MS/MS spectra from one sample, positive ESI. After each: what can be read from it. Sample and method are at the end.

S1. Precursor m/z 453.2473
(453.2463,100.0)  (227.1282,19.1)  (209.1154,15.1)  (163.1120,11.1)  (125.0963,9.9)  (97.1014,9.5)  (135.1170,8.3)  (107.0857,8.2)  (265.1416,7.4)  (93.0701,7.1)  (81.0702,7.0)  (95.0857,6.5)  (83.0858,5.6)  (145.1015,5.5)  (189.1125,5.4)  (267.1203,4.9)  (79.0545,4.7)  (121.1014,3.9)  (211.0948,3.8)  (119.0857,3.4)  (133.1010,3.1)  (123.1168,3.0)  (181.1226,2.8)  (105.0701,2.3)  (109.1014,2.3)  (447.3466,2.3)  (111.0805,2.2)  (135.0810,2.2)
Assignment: The ion at 227.1282 would be the monomer if this is a proton-bound dimer. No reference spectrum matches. Formula candidates: C22H38NaO8+ (score 0.09, explains 100%). Small ions: 163.1120 C11H15O+, 145.1015 C11H13+, 135.1170 C10H15+, 135.0810 C9H11O+, 133.1010 C10H13+, 125.0963 C8H13O+, 123.1168 C9H15+, 121.1014 C9H13+, 119.0857 C9H11+, 111.0805 C7H11O+, 109.1014 C8H13+, 107.0857 C8H11+, 105.0701 C8H9+, 97.1014 C7H13+, 95.0857 C7H11+, 93.0701 C7H9+, 83.0858 C6H11+, 81.0702 C6H9+, 79.0545 C6H7+. Elutes at 629 s.

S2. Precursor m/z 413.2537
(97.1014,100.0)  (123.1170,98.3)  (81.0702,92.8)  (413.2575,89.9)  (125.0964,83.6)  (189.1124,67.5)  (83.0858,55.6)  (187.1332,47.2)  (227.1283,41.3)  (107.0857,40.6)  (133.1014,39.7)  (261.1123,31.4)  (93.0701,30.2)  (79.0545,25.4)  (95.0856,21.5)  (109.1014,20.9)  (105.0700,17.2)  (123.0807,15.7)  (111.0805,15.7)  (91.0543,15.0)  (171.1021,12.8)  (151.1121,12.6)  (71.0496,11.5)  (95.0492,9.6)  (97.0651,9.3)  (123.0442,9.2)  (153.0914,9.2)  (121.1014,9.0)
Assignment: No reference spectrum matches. Formula candidates: C22H37O7+ (score 0.89, explains 96%). Assuming C22H37O7+: fragments: 227.1283 C12H19O4+, 189.1124 C9H17O4+, 187.1332 C10H19O3+, 171.1021 C9H15O3+, 153.0914 C9H13O2+, 151.1121 C10H15O+, 133.1014 C10H13+, 125.0964 C8H13O+, 123.1170 C9H15+, 123.0807 C8H11O+, 123.0442 C7H7O2+, 121.1014 C9H13+, 111.0805 C7H11O+, 109.1014 C8H13+, 107.0857 C8H11+, 105.0700 C8H9+, 97.1014 C7H13+, 97.0651 C6H9O+, 95.0856 C7H11+, 95.0492 C6H7O+, 93.0701 C7H9+, 91.0543 C7H7+, 83.0858 C6H11+, 81.0702 C6H9+, 79.0545 C6H7+, 71.0496 C4H7O+. Elutes at 629 s.

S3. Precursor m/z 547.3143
(83.0858,100.0)(C6H11+)  (125.0963,76.1)(C8H13O+)  (97.1014,64.7)(C7H13+)  (227.1283,62.1)(C12H19O4+)  (175.0968,53.6)(C8H15O4+)  (213.1125,49.8)(C11H17O4+)  (189.1124,49.6)(C9H17O4+)  (111.0806,39.2)(C7H11O+)  (511.2907,31.5)(C27H43O9+ loss of 2 H2O)  (245.1383,30.3)(C12H21O5+)  (143.0706,29.8)(C7H11O3+)  (373.2230,28.5)(C19H33O7+)  (355.2124,26.4)(C19H31O6+)  (529.2999,25.1)(C27H45O10+ loss of H2O)  (341.1961,22.5)(C18H29O6+)  (107.0857,22.2)(C8H11+)  (79.0545,22.1)(C6H7+)  (129.0912,20.9)(C7H13O2+)  (359.2078,19.0)(C18H31O7+)  (231.1229,18.6)(C11H19O5+)  (387.2010,17.8)(C19H31O8+)  (401.2181,17.3)(C20H33O8+)  (139.0756,16.2)(C8H11O2+)  (157.0863,15.0)(C8H13O3+)  (369.2293,14.7)  (93.0701,14.3)(C7H9+)  (97.0650,12.6)(C6H9O+)  (153.0911,12.5)(C9H13O2+)
Assignment: Ion formula probably C27H47O11+. Elutes at 630 s.

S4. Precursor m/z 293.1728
(293.1728,100.0)(precursor)  (275.2006,59.4)  (93.0701,45.5)(C7H9+)  (149.0964,35.5)(C10H13O+)  (107.0857,33.5)(C8H11+)  (95.0857,31.7)(C7H11+)  (123.0418,30.4)(C5H8NaO2+)  (81.0702,29.3)(C6H9+)  (151.1121,26.4)(C10H15O+)  (119.0857,23.6)(C9H11+)  (105.0700,22.4)(C8H9+)  (125.0962,22.0)(C8H13O+)  (123.0806,21.6)(C8H11O+)  (95.0493,21.3)(C6H7O+)  (127.1120,21.3)(C8H15O+)  (79.0545,20.8)(C6H7+)  (131.0857,20.7)(C10H11+)  (91.0544,19.5)(C7H7+)  (133.1013,19.2)(C10H13+)  (83.0858,18.4)(C6H11+)  (147.1171,18.2)(C11H15+)  (121.1014,18.2)(C9H13+)  (109.0650,17.7)(C7H9O+)  (145.1013,17.1)(C11H13+)  (109.1013,16.7)(C8H13+)  (111.0806,15.5)(C7H11O+)  (99.0806,15.4)(C6H11O+)  (155.1069,15.1)(C9H15O2+)
Assignment: Ion formula probably C15H26NaO4+. The call may need more than this one scan. Estimated probability 0.64. Elutes at 630 s.

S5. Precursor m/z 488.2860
(227.1283,100.0)(C12H19O4+)  (453.2489,40.1)(C24H37O8+ loss of H2O + NH3)  (245.1385,27.7)(C12H21O5+)  (163.1120,25.0)(C11H15O+)  (125.0963,21.8)(C8H13O+)  (97.1013,18.0)(C7H13+)  (135.1170,17.4)(C10H15+)  (189.1124,16.0)(C9H17O4+)  (107.0857,11.8)(C8H11+)  (283.1541,10.8)(C15H23O5+)  (145.1013,10.1)(C11H13+)  (93.0700,9.6)(C7H9+)  (95.0857,9.1)(C7H11+)  (83.0858,7.2)(C6H11+)  (79.0545,6.7)(C6H7+)  (81.0701,6.5)(C6H9+)  (181.1226,5.0)(C11H17O2+)  (121.1015,4.9)(C9H13+)  (119.0856,4.3)(C9H11+)  (447.3471,3.4)  (135.0805,3.4)  (99.0441,3.3)  (109.1014,2.8)  (171.1017,2.6)  (83.0494,2.5)  (95.0493,2.4)  (153.0912,2.3)  (117.0698,2.3)
Assignment: Ion formula probably C24H42NO9+. This ion alone may not settle the call. Estimated probability 0.53. Elutes at 631 s.

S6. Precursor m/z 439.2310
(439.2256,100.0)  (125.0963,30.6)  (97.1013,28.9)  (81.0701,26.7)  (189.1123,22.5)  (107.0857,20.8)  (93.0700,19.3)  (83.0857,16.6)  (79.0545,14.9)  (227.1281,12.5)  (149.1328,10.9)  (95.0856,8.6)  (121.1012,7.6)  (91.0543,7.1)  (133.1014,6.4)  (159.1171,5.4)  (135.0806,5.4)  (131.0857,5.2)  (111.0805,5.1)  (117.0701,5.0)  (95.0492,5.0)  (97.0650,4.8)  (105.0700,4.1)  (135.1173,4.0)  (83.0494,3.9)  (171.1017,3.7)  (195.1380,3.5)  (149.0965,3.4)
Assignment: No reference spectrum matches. Formula candidates: C21H36NaO8+ (score 0.21, explains 100%). Small ions: 171.1017 C9H15O3+, 159.1171 C12H15+, 149.1328 C11H17+, 149.0965 C10H13O+, 135.1173 C10H15+, 135.0806 C9H11O+, 133.1014 C10H13+, 131.0857 C10H11+, 125.0963 C8H13O+, 121.1012 C9H13+, 117.0701 C9H9+, 111.0805 C7H11O+, 107.0857 C8H11+, 105.0700 C8H9+, 97.1013 C7H13+, 97.0650 C6H9O+, 95.0856 C7H11+, 95.0492 C6H7O+, 93.0700 C7H9+, 91.0543 C7H7+, 83.0857 C6H11+, 83.0494 C5H7O+, 81.0701 C6H9+, 79.0545 C6H7+. Possible markers: 91.0543 (benzyl or tropylium). Elutes at 631 s.

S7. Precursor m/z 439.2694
(97.1013,100.0)(C7H13+)  (125.0963,89.8)(C8H13O+)  (81.0701,80.6)(C6H9+)  (189.1123,69.2)(C9H17O4+)  (93.0700,61.4)(C7H9+)  (107.0857,59.0)(C8H11+)  (83.0857,48.0)(C6H11+)  (79.0545,44.1)(C6H7+)  (227.1281,43.9)(C12H19O4+)  (439.2744,42.4)(precursor)  (149.1327,30.4)(C11H17+)  (95.0857,27.2)(C7H11+)  (91.0543,22.4)(C7H7+)  (121.1013,20.4)(C9H13+)  (133.1015,18.4)(C10H13+)  (159.1172,16.6)(C12H15+)  (135.1169,15.1)(C10H15+)  (111.0806,14.6)(C7H11O+)  (131.0856,14.5)(C10H11+)  (195.1381,14.3)(C12H19O2+)  (97.0650,14.2)(C6H9O+)  (105.0699,13.1)(C8H9+)  (135.0807,12.7)(C9H11O+)  (109.1012,11.9)(C8H13+)  (83.0495,10.6)(C5H7O+)  (171.1019,10.2)(C9H15O3+)  (95.0494,10.1)(C6H7O+)  (177.1276,9.9)(C12H17O+)
Assignment: Ion formula probably C24H39O7+. Estimated probability 0.74. Elutes at 632 s.

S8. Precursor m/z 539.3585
(97.1014,100.0)(C7H13+)  (227.1283,94.8)(C12H19O4+)  (125.0963,94.4)(C8H13O+)  (277.2162,66.2)(C18H29O2+)  (189.1125,60.9)(C9H17O4+)  (83.0858,56.3)(C6H11+)  (107.0857,54.6)(C8H11+)  (81.0702,54.3)(C6H9+)  (93.0700,46.5)(C7H9+)  (79.0546,43.4)(C6H7+)  (95.0857,38.2)(C7H11+)  (245.1386,36.7)(C12H21O5+)  (521.3503,30.5)  (151.1121,27.3)(C10H15O+)  (109.1014,26.0)(C8H13+)  (121.1013,24.6)(C9H13+)  (105.0701,23.7)(C8H9+)  (91.0544,22.4)(C7H7+)  (139.0755,21.3)(C8H11O2+)  (147.1172,20.7)(C11H15+)  (447.3483,20.6)(C28H47O4+ loss of C2H4O4)  (111.0807,20.4)(C7H11O+)  (119.0857,19.0)(C9H11+)  (351.2545,18.8)(C21H35O4+)  (539.3550,17.9)(precursor)  (153.0913,17.7)(C9H13O2+)  (133.1014,17.2)(C10H13+)  (95.0493,15.6)(C6H7O+)
Assignment: Ion formula probably C30H51O8+. A better scan would help confirm this. Estimated probability 0.86. Elutes at 636 s.

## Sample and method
Organism: Solanum lycopersicum
Instrument: Q Exactive
Extract: methanol-water (1:1)
Method: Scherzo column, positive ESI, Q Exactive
Material: Core
Data set: Tomato Endophyte Positive Mode
Keywords: Tomato, Endophyte
Repository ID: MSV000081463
